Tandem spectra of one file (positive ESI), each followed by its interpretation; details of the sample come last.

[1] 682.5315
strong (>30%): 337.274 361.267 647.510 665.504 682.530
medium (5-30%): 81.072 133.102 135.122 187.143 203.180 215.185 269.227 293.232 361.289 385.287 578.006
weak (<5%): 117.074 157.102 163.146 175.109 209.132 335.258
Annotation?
Low-mass fragments fit 157.102 C12H13+, 133.102 C10H13+. Eluted at 7.3 min.

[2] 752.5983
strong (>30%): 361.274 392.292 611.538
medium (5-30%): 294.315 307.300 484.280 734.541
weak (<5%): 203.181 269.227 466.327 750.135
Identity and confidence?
Formula candidates: C44H82NO8+ 0.67. If right, neutral C44H81NO8, [M+H]+. Under C44H82NO8+: assigned ions: 611.538 C41H71O3+, 361.274 C23H37O3+, 307.300 C21H39O+, 294.315 C20H40N+, 203.181 C15H23+. Eluted at 7.3 min.

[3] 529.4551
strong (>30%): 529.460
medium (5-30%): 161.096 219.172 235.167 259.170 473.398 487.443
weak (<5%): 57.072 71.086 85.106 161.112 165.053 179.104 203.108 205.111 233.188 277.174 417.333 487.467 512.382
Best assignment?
Losses from the precursor: C4H8 to 473.398. Low-mass fragments fit 71.086 C5H11+. Eluted at 7.5 min.

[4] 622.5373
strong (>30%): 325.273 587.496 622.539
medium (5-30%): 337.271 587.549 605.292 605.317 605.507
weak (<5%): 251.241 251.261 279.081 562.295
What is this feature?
The ion is C38H72NO5+. Eluted at 7.5 min.

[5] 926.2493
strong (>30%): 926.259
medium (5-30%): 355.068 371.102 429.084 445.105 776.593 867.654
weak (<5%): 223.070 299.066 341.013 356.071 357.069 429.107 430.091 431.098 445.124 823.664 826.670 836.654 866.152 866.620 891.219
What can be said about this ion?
Likely siloxane background ion. A better scan would help confirm this. Confidence 0.93. Eluted at 7.8 min.

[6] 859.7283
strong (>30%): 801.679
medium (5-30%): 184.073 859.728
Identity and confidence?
Tentative composition C49H100N2O7P+. This ion alone may not settle the call. Confidence 0.56. Eluted at 7.9 min.
Assigned peaks: 184.073 C5H15NO4P+; 801.679 C47H94O7P+ (C2H6N2 lost); 859.728 C49H100N2O7P+ precursor

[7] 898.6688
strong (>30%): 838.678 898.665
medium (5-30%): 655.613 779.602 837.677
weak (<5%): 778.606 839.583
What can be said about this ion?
Tentative composition C52H93NNaO9+. This ion alone may not settle the call. Confidence 0.53. Eluted at 8.2 min.

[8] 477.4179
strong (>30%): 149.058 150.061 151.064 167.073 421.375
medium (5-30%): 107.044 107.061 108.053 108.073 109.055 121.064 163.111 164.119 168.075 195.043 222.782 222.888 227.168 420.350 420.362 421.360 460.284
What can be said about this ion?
Tentative composition C31H55O3+. What was isolated is the M+2 isotope of that ion. Eluted at 8.3 min.

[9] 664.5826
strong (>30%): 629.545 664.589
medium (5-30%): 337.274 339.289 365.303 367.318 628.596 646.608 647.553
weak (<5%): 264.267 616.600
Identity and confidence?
The ion is C41H78NO5+. A better scan would help confirm this. Eluted at 8.3 min.

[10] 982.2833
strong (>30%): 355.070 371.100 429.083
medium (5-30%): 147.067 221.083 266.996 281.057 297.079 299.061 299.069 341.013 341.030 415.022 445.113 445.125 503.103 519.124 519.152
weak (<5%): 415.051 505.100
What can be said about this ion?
Likely siloxane background ion. Confidence 0.95. Eluted at 8.6 min.

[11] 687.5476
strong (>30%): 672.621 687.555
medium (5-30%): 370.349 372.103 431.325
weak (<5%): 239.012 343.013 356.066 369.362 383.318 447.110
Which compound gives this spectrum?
Tentative composition C41H76NaO6+. This ion alone may not settle the call. Eluted at 9.0 min.

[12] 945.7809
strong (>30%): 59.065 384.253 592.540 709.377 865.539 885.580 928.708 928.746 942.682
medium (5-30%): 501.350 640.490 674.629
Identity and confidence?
Tentative composition C57H105N2O8+. This ion alone may not settle the call. Eluted at 9.1 min.

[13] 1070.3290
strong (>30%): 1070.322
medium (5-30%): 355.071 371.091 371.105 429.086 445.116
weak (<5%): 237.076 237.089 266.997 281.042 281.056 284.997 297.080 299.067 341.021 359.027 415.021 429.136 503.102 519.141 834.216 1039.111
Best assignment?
Likely siloxane background ion. Confidence 0.95. Eluted at 9.1 min.

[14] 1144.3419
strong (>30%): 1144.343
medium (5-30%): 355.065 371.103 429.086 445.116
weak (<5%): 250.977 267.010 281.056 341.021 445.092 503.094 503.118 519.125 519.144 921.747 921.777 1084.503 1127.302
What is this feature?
Likely siloxane background ion. Confidence 0.95. Eluted at 9.4 min.

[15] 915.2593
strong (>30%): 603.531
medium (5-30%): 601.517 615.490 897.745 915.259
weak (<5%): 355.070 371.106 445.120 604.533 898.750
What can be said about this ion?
Likely siloxane background ion. A better scan would help confirm this. Confidence 0.93. Eluted at 10.1 min.

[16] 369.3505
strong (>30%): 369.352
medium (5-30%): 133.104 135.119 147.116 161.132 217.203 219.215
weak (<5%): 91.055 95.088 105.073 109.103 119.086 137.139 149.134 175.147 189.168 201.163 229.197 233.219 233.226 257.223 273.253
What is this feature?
The ion is C27H45+. A better scan would help confirm this. Eluted at 10.4 min.

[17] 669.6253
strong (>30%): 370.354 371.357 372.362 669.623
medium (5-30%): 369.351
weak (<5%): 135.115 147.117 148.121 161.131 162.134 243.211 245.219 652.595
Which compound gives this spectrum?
Formula candidates: C44H81N2O2+ 0.78. Eluted at 10.8 min.

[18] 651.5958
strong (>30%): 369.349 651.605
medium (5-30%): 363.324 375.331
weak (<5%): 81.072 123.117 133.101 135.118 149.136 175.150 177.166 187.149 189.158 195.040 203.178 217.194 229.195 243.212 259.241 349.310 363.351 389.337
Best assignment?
Low-mass fragments fit 133.101 C10H13+. Formula candidates: C40H79N2O4+ 0.09. Eluted at 11.1 min.

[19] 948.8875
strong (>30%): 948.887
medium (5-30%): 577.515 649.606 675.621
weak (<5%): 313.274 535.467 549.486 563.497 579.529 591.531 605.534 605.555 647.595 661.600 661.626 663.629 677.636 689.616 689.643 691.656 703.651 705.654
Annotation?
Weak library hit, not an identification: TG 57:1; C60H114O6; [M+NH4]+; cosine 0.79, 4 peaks. Eluted at 11.5 min.

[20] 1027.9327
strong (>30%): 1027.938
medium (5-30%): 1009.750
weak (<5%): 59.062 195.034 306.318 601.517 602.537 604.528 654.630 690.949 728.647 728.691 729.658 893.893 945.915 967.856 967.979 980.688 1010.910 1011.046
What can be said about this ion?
Tentative composition C65H123N2O6+. This ion alone may not settle the call. Confidence 0.83. Eluted at 11.5 min.
Assigned peaks: 306.318 C21H40N+; 602.537 C35H72NO6+; 604.528 C38H70NO4+; 728.647 C46H84N2O4+•; 728.691 C48H90NO3+; 893.893 C58H117O5+ (C7H6N2O lost); 945.915 C64H117N2O2+ (CH6O4 lost); 967.856 C62H113NO6+•; 1010.910 C65H120NO6+ (NH3 lost); 1027.938 C65H123N2O6+ precursor

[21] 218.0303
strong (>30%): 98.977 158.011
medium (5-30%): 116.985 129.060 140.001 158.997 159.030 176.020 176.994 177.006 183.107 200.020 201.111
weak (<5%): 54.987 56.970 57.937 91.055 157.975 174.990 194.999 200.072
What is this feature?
Likely calcium adduct ion: CaC6H12NO5+. Confidence 0.62. Eluted at 11.7 min.

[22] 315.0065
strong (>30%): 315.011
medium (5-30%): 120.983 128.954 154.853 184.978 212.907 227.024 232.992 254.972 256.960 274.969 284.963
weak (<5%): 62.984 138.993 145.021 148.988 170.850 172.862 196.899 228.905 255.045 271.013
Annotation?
Likely inorganic or metal-containing ion. Confidence 0.80. Eluted at 15.8 min.

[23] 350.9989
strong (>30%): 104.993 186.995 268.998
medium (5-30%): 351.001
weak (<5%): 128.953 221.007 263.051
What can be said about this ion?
Likely salt cluster ion: C8H12O8Na5+. Confidence 0.88. Eluted at 17.7 min.

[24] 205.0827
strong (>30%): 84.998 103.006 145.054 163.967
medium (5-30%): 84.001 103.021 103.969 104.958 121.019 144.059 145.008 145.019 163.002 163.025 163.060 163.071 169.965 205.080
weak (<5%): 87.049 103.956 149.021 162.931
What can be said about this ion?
Likely calcium adduct ion: CaC6H17N2O3+. Confidence 0.74. Eluted at 18.3 min.

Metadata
Run type: pooled QC
Method: positive ion mode
Project: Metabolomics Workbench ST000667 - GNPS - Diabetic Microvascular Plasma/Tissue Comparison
Keywords: Metabolomics Workbench, ST000667, MS analysis
Accession: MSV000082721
